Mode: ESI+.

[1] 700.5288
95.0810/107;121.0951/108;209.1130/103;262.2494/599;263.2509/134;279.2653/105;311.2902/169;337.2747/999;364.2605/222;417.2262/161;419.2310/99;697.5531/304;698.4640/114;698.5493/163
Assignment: The ion is C39H75NO7P+. This scan alone may not settle the call. Retention 619 s.

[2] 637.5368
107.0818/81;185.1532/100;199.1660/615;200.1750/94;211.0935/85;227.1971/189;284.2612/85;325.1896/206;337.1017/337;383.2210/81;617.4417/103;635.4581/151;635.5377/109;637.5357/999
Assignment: Tentative composition C39H73O6+. This scan alone may not settle the call. Retention 639 s.

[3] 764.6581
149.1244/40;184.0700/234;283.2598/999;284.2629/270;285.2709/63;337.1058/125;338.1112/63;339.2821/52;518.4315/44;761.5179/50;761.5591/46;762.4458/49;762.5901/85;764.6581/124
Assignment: Tentative composition C43H90NO9+. This scan alone may not settle the call. Some main peaks are unassigned, so the spectrum may be mixed. Retention 611 s.

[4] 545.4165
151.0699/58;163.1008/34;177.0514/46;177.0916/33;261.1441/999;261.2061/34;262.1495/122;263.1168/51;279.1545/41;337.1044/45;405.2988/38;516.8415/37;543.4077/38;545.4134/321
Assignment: Likely formula C32H58O5 ([M+Na]+, ion C32H58NaO5+). Retention 627 s.
Chance of each structure for C32H58O5 [M+Na]+: CCCCCCCCCCCCCCCCCC(=O)OC1CCC(C)C23OC(C)C(CC(O)C12C)C3O (in silico), p=0.04 | CCCCCCCCCCCCCCCCCC(=O)OC1CCC(O)C2CC(=O)OC(C)CCCCC12 (in silico), p=0.03 | CCCCCCCCCCCCCCCCCOC1OC2OC3(C)CCC4C(C)CCC(C1C)C24OO3 (in silico), p=0.03 | none of these, p=0.90

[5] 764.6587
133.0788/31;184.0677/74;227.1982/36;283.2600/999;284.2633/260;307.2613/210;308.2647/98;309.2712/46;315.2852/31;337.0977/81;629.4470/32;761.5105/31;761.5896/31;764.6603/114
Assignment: Tentative composition C43H90NO9+. This scan alone may not settle the call. Some main peaks are unassigned, so the spectrum may be mixed. Retention 651 s.

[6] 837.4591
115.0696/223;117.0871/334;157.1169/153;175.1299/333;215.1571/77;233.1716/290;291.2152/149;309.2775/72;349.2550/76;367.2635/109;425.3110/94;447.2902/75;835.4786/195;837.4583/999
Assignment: Unassigned. Retention 605 s.

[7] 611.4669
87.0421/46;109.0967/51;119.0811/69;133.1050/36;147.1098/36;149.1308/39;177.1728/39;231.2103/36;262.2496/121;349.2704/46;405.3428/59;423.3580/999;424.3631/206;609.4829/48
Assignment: Tentative composition C39H63O5+. This scan alone may not settle the call. Retention 615 s.

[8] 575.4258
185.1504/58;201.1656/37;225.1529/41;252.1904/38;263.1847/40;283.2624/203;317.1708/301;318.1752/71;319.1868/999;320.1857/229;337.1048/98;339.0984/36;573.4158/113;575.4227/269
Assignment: Tentative composition C33H60NaO6+. Retention 618 s.

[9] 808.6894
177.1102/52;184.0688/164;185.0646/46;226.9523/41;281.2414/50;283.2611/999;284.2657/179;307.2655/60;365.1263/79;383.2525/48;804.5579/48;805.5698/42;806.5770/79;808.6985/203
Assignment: Tentatively CCCCCCCCCCCCCCCC(=O)OCCOCCOCCOCCOCCOCCOCCOCCOCCCCCCCCCCCCC or a related isomer (C45H90O10, [M+NH4]+). This scan alone may not settle the call. Retention 630 s.
Chance of each structure for C45H90O10 [M+NH4]+: CCCCCCCCCCCCCCCC(=O)OCCOCCOCCOCCOCCOCCOCCOCCOCCCCCCCCCCCCC, p=0.64 | none of these, p=0.36

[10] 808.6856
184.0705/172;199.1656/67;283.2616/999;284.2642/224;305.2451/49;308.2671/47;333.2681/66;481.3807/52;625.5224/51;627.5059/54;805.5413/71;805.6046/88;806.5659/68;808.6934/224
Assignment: Tentatively CCCCCCCCCCCCCCCC(=O)OCCOCCOCCOCCOCCOCCOCCOCCOCCCCCCCCCCCCC or a related isomer (C45H90O10, [M+NH4]+). This scan alone may not settle the call. Retention 625 s.
Chance of each structure for C45H90O10 [M+NH4]+: CCCCCCCCCCCCCCCC(=O)OCCOCCOCCOCCOCCOCCOCCOCCOCCCCCCCCCCCCC, p=0.70 | none of these, p=0.30

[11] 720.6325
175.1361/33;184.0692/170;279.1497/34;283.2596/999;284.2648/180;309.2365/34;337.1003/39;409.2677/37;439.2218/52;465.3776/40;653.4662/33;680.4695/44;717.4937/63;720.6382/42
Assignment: Tentative composition C41H86NO8+. This scan alone may not settle the call. Some main peaks are unassigned, so the spectrum may be mixed. Retention 608 s.

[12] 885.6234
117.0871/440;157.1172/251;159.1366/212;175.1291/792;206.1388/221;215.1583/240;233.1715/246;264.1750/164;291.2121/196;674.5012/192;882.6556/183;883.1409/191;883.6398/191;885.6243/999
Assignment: Unknown. Retention 645 s.

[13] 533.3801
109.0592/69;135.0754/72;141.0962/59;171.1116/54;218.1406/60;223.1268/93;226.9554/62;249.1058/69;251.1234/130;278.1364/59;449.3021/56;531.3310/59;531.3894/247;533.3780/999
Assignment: Tentative composition C30H54NaO6+. Another ion of the same compound would help confirm this. Retention 603 s.

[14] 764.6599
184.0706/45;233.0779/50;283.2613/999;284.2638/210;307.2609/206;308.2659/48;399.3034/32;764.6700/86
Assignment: Tentative composition C43H90NO9+. Retention 650 s.
Chance of each structure for C43H86O9 [M+NH4]+: CCCCCCCCCCCCCCCC(=O)OCCOCCOCCOCCOCCOCCOCCOCCCCCCCCCCCCC, p=0.48 | none of these, p=0.52

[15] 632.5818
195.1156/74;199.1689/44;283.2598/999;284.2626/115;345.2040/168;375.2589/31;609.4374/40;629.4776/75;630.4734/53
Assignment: The ion is C37H78NO6+. This scan alone may not settle the call. Some main peaks are unassigned, so the spectrum may be mixed. Retention 647 s.

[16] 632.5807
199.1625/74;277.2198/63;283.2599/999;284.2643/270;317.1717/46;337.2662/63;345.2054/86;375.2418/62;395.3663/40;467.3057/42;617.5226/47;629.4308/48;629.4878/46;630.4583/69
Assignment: The ion is C37H78NO6+. This scan alone may not settle the call. Some main peaks are unassigned, so the spectrum may be mixed. Retention 642 s.

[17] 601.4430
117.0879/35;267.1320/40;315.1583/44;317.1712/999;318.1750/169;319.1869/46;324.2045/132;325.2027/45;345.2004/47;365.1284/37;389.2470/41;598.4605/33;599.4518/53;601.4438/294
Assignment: Tentative composition C37H61O6+. This scan alone may not settle the call. Some main peaks are unassigned, so the spectrum may be mixed. Retention 643 s.

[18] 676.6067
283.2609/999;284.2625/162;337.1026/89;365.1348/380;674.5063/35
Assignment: [M+NH4]+ of C39H78O7; probably CCCCCCCCCCCCCCCC(=O)OCCOCCOCCOCCOCCOCCCCCCCCCCCCC or a near isomer. Retention 649 s.
Chance of each structure for C39H78O7 [M+NH4]+: CCCCCCCCCCCCCCCC(=O)OCCOCCOCCOCCOCCOCCCCCCCCCCCCC, p=0.71 | none of these, p=0.29

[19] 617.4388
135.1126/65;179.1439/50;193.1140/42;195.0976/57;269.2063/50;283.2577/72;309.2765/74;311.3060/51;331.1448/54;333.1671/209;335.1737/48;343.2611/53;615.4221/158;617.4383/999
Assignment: Tentative composition C35H62NaO7+. Another ion of the same compound would help confirm this. Retention 623 s.

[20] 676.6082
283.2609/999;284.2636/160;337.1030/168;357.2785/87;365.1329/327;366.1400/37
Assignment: [M+NH4]+ of C39H78O7; probably CCCCCCCCCCCCCCCC(=O)OCCOCCOCCOCCOCCOCCCCCCCCCCCCC or a near isomer. Retention 644 s.
Chance of each structure for C39H78O7 [M+NH4]+: CCCCCCCCCCCCCCCC(=O)OCCOCCOCCOCCOCCOCCCCCCCCCCCCC, p=0.71 | none of these, p=0.29

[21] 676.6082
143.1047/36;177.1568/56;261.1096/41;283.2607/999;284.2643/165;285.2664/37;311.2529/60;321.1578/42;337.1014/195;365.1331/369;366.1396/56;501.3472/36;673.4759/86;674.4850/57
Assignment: Tentative composition C39H82NO7+. Retention 619 s.

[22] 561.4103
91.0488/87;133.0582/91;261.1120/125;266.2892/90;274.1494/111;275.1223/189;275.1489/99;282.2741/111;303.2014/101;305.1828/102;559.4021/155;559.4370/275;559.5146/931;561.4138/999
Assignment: Tentative composition C34H57O6+. This scan alone may not settle the call. Some main peaks are unassigned, so the spectrum may be mixed. Retention 631 s.

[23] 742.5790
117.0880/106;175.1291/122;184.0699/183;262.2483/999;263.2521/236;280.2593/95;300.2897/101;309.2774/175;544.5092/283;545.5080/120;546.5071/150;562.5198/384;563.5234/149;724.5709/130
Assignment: Mass differences fit H2O to 724.5709. The ion is C42H80NO9+. Retention 646 s.

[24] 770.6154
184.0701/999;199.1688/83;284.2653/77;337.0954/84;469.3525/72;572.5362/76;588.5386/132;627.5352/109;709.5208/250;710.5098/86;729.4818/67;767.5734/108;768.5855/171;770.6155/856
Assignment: Tentatively the lipid SM 38:4;O2 (C43H81N2O6P, [M+NH4]+). Retention 618 s.

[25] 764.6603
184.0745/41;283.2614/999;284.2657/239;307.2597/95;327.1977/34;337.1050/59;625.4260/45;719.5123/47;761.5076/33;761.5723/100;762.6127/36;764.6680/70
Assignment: Tentative composition C43H90NO9+. This scan alone may not settle the call. Retention 643 s.
Chance of each structure for C43H86O9 [M+NH4]+: CCCCCCCCCCCCCCCC(=O)OCCOCCOCCOCCOCCOCCOCCOCCCCCCCCCCCCC, p=0.34 | none of these, p=0.66

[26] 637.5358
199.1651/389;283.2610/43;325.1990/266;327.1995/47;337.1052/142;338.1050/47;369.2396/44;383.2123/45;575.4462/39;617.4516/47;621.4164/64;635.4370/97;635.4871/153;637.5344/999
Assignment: Tentative composition C39H73O6+. This scan alone may not settle the call. Retention 640 s.

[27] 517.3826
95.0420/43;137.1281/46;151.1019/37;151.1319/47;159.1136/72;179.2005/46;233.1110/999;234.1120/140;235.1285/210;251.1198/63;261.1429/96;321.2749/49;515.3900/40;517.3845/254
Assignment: Tentative composition C30H54NaO5+. Another ion of the same compound would help confirm this. Some main peaks are unassigned, so the spectrum may be mixed. Retention 616 s.

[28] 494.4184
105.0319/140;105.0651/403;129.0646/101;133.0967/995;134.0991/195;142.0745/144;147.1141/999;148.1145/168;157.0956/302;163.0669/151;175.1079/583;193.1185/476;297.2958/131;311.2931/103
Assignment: Tentative composition C30H56NO4+. This scan alone may not settle the call. Some main peaks are unassigned, so the spectrum may be mixed. Retention 644 s.

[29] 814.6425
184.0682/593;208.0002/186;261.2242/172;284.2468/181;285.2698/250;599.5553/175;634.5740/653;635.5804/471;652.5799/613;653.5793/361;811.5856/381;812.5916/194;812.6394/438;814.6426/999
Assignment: Tentative composition C46H88NO10+. This scan alone may not settle the call. Retention 632 s.

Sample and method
Sample origin: Homo sapiens
Mass spectrometer: maXis
Study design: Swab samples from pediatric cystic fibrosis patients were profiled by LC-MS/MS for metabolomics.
Method: maXis LC-MS/MS
Clinical group: pediatric cystic fibrosis
Data set: Pediatric CF samples
